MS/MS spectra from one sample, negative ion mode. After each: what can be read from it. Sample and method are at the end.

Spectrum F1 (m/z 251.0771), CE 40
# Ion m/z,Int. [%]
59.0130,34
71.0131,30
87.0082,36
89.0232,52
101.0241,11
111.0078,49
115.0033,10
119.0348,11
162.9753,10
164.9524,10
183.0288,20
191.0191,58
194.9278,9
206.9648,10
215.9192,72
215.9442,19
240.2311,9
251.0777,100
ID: Mass differences fit C5H8O4 to 119.0348, C6H10O5 to 89.0232, C6H12O6 to 71.0131. Elutes at 2.1 min.

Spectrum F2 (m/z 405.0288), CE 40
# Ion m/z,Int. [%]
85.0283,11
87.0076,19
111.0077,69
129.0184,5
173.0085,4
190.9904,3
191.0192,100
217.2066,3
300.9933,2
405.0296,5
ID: No confident match or formula. Elutes at 2.1 min.

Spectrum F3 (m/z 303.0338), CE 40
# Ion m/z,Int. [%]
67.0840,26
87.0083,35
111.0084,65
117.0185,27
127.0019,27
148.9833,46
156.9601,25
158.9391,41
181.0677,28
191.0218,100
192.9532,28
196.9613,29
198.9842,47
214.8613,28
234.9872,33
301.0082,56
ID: Tentative composition C9H12NaO10-. This ion alone may not settle the call. Some main peaks are unassigned, so the spectrum may be mixed. The spectrum may be mixed. Elutes at 2.1 min.

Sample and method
Source: Triticum aestivum
Acquired on: Thermo Q Exactive HF-X Orbitrap
Run details: method: negative polarity, C18; material: grain; strain: Zhoumai 22; extract: 80% methanol; cultivar: ZM22; chromatography: Reversed phase; Thermo Hypersil GOLD C18 (100 x 2.1mm, 1.9um)
Dataset: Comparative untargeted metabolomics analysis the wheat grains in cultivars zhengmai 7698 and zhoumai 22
